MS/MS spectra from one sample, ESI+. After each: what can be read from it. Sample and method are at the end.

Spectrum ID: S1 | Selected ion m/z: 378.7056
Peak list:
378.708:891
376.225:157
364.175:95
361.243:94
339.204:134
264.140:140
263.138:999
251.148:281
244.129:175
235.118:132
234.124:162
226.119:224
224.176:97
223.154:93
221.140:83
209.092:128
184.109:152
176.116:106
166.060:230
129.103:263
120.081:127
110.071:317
Small ions: 129.103 C6H13N2O+, 120.081 C8H10N+. No formula scored well. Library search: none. tR 2.9 min.

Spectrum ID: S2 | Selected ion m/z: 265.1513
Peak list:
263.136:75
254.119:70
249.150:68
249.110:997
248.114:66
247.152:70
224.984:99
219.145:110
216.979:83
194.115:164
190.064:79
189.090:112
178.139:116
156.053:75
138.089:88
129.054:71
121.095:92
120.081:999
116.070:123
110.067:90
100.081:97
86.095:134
Precursor loses CH2O2 to 219.145. Small ions: 116.070 C5H10NO2+. No formula scored well. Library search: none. tR 2.8 min.

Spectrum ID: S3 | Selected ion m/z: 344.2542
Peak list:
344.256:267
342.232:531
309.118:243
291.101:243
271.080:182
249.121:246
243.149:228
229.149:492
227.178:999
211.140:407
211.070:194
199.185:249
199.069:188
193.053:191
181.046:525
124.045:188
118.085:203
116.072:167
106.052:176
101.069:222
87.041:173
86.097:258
Small ions: 118.085 C5H12NO2+, 86.097 C5H12N+. Often a marker: 86.097 (leucine or isoleucine immonium); isomers are possible. No formula scored well. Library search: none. tR 2.6 min.

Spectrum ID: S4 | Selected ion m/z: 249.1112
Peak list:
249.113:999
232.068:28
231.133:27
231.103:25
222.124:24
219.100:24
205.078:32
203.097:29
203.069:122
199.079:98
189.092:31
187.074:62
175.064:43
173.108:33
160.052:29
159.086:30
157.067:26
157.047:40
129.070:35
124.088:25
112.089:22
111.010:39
Ion formula probably C14H17O4+. tR 2.7 min.

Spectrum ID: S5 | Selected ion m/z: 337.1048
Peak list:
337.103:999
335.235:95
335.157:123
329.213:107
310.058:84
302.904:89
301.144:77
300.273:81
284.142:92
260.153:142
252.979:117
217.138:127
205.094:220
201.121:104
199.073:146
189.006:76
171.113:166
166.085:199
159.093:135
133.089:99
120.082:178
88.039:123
Small ions: 120.082 C8H10N+, 88.039 C3H6NO2+. Often a marker: 120.082 (phenylalanine immonium); isomers are possible. No formula scored well. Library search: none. tR 2.8 min.

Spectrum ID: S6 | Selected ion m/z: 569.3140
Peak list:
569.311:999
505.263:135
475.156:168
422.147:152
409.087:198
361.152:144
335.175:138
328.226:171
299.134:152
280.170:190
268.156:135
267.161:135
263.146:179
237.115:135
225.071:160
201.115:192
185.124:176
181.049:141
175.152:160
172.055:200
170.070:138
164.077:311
Composition C24H50NaO13+; not identified further. This ion alone may not settle the call. tR 2.9 min.

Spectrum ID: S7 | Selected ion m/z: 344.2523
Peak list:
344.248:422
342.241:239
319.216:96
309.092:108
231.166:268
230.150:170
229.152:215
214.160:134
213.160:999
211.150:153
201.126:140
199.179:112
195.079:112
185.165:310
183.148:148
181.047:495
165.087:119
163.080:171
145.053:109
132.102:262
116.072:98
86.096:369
Ion formula probably C17H34N3O4+. This spectrum alone may not be enough to confirm it. tR 2.8 min.
Peak formulas, by exact mass: m/z 86.096 C5H12N+ | m/z 116.072 C5H10NO2+ | m/z 132.102 C6H14NO2+ | m/z 165.087 C5H13N2O4+ (C12H21N lost) | m/z 183.148 C10H19N2O+ (C7H15NO3 lost) | m/z 185.165 C10H21N2O+ (C7H13NO3 lost) | m/z 199.179 C11H23N2O+ (C6H11NO3 lost) | m/z 201.126 C14H17O+ (C3H17N3O3 lost) | m/z 213.160 C11H21N2O2+ (C6H13NO2 lost) | m/z 214.160 C15H20N+ (C2H14N2O4 lost) | m/z 229.152 C11H21N2O3+ (C6H13NO lost) | m/z 230.150 C10H20N3O3+ (C7H14O lost)

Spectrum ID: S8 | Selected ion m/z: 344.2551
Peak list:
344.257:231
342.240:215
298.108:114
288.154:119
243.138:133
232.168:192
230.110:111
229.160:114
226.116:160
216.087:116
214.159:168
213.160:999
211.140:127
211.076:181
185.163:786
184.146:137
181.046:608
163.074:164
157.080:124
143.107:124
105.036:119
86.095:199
Small ions: 143.107 C8H15O2+, 86.095 C5H12N+. Often a marker: 86.095 (leucine or isoleucine immonium); isomers are possible. No formula scored well. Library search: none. tR 2.8 min.

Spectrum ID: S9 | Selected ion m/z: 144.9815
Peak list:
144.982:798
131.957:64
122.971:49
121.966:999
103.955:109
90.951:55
Reads as iron adduct ion (FeC3H7NO2+). tR 2.7 min.

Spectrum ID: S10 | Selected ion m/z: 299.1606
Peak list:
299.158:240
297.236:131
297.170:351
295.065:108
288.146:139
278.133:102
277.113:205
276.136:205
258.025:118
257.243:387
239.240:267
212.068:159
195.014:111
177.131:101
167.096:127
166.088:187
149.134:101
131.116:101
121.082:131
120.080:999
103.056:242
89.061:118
Small ions: 120.080 C8H10N+, 89.061 C4H9O2+. Often a marker: 120.080 (phenylalanine immonium); isomers are possible. No formula scored well. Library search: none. tR 2.6 min.

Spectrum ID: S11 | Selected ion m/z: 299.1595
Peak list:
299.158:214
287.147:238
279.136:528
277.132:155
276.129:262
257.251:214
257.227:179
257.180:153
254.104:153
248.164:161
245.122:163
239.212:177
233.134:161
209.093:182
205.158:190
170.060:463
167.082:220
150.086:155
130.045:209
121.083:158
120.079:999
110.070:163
No formula scored well. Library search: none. tR 2.7 min.

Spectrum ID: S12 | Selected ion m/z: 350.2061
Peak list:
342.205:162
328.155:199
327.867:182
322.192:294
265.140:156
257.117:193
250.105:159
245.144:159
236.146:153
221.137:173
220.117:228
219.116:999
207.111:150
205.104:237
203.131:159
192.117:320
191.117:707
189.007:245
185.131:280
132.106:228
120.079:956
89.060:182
Likely Phe-Ala-Leu, CC(C)CC(NC(=O)C(C)NC(=O)C(N)Cc1ccccc1)C(=O)O or a close isomer (C18H27N3O4, [M+H]+). tR 2.9 min.
Candidates for C18H27N3O4 [M+H]+, with the chance of each: Phe-Ala-Leu, CC(C)CC(NC(=O)C(C)NC(=O)C(N)Cc1ccccc1)C(=O)O: 31% | Ala-Phe-Leu, CC(C)CC(NC(=O)C(Cc1ccccc1)NC(=O)C(C)N)C(=O)O: 8% | Phe-Ala-Ile, CCC(C)C(NC(=O)C(C)NC(=O)C(N)Cc1ccccc1)C(=O)O: 6% | Ala-Phe-Ile, CCC(C)C(NC(=O)C(Cc1ccccc1)NC(=O)C(C)N)C(=O)O: 4% | other: 51%
Peak formulas, by exact mass: m/z 185.131 C14H17+ (C4H11N3O4 lost) | m/z 191.117 C11H15N2O+ (C7H13NO3 lost) | m/z 207.111 C11H15N2O2+ (C7H13NO2 lost) | m/z 219.116 C17H15+ (CH13N3O4 lost) | m/z 250.105 C13H16NO4+ (C5H12N2 lost) | m/z 257.117 C16H17O3+ (C2H11N3O lost)

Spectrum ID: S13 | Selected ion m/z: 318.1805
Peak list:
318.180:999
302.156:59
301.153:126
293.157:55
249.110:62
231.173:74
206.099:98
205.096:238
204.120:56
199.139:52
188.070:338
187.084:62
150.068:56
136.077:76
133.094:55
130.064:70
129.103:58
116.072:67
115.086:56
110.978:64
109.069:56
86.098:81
Tentatively Leu-Trp, CC(C)CC(N)C(=O)NC(Cc1c[nH]c2ccccc12)C(=O)O or a related isomer (C17H23N3O3, [M+H]+). tR 2.7 min.

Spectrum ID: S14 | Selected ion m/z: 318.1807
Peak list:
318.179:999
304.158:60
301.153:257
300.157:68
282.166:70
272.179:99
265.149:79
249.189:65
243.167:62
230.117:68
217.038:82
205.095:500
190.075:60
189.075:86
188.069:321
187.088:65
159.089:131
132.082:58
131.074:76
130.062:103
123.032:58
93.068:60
Ion C17H24N3O3+, likely [M+H]+ of C17H23N3O3; structure open. Likely class: Carboxylic acids and derivatives. tR 2.7 min.
Candidates for C17H23N3O3 [M+H]+, with the chance of each: H-ile-trp-oh, CCC(C)C(N)C(=O)NC(Cc1c[nH]c2ccccc12)C(=O)O: 12% | 2-(6-aminohexanoylamino)-3-(1H-indol-3-yl)propanoic acid, NCCCCCC(=O)NC(Cc1c[nH]c2ccccc12)C(=O)O (in silico): 5% | other: 83%
Peak formulas, by exact mass: m/z 187.088 C11H11N2O+ (C6H13NO2 lost) | m/z 188.069 C11H10NO2+ (C6H14N2O lost) | m/z 205.095 C11H13N2O2+ (C6H11NO lost) | m/z 230.117 C14H16NO2+ (C3H8N2O lost) | m/z 301.153 C17H21N2O3+ (NH3 lost) | m/z 318.179 C17H24N3O3+ precursor

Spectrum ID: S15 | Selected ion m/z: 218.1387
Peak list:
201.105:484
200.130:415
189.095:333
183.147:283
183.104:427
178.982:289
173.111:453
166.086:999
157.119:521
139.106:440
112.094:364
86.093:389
Composition C10H20NO4+; not identified further. tR 2.8 min.

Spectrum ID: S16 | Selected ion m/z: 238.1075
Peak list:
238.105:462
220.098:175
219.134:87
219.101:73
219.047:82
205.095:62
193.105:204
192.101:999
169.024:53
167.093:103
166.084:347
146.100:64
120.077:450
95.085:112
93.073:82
Ion C12H16NO4+, likely [M+H]+ of C12H15NO4; structure open. Likely class: Carboxylic acids and derivatives. A better scan would help confirm this. tR 2.8 min.
Candidates for C12H15NO4 [M+H]+, with the chance of each: N-lactoyl-phenylalanine, CC(O)C(=O)NC(Cc1ccccc1)C(=O)O: 29% | 3-hydroxypropionyl phenylalanine, O=C(CCO)NC(Cc1ccccc1)C(=O)O: 5% | other: 66%
Peak formulas, by exact mass: m/z 95.085 C7H11+ (C5H5NO4 lost) | m/z 192.101 C11H14NO2+ (CH2O2 lost) | m/z 238.105 C12H16NO4+ precursor

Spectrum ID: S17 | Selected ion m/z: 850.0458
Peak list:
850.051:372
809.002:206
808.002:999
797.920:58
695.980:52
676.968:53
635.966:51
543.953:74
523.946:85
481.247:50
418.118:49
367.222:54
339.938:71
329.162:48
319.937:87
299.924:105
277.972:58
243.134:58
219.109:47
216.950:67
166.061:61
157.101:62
Precursor loses C3H6 to 808.002. Small ions: 157.101 C12H13+. No formula scored well. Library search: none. tR 2.9 min.

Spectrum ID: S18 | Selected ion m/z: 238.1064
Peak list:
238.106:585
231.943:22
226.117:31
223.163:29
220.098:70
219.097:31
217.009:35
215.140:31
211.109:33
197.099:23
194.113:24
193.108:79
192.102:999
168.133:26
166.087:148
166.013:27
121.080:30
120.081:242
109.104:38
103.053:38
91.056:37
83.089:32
[M+H]+ of C12H15NO4; best candidate, uncertain: N-lactoyl-phenylalanine, CC(O)C(=O)NC(Cc1ccccc1)C(=O)O. Likely class: Carboxylic acids and derivatives. tR 2.8 min.
Candidates for C12H15NO4 [M+H]+, with the chance of each: N-lactoyl-phenylalanine, CC(O)C(=O)NC(Cc1ccccc1)C(=O)O: 59% | 3-hydroxypropionyl phenylalanine, O=C(CCO)NC(Cc1ccccc1)C(=O)O: 7% | other: 34%
Peak formulas, by exact mass: m/z 120.081 C8H10N+ (C4H6O4 lost) | m/z 166.087 C9H12NO2+ (C3H4O2 lost) | m/z 192.102 C11H14NO2+ (CH2O2 lost) | m/z 220.098 C12H14NO3+ (H2O lost) | m/z 238.106 C12H16NO4+ precursor

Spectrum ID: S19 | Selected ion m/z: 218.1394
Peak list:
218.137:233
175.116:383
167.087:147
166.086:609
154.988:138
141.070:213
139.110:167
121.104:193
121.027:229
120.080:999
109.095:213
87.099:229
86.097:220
Composition C10H20NO4+; not identified further. A better scan would help confirm this. tR 2.8 min.

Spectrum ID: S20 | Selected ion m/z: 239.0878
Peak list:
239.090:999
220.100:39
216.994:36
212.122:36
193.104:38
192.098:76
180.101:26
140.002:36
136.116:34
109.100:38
Composition C10H16NaO5+; not identified further. This ion alone may not settle the call. tR 2.7 min.

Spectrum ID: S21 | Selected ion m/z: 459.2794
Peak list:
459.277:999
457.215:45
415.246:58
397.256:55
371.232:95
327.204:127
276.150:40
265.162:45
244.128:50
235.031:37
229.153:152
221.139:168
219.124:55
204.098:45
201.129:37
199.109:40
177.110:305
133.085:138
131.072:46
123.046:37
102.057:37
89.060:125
Composition C20H43O11+; not identified further. tR 2.7 min.

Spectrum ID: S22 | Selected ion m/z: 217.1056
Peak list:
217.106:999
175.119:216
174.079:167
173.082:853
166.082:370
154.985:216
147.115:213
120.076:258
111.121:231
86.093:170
Composition C10H17O5+; not identified further. A better scan would help confirm this. tR 2.7 min.

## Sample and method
Source: Homo sapiens
Instrument: maXis
Preparation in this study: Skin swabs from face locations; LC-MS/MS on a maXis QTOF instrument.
Time: day 14, 88 hours after use
Treatment: Colgate facial cleanser
Material: facial skin swab
Dataset: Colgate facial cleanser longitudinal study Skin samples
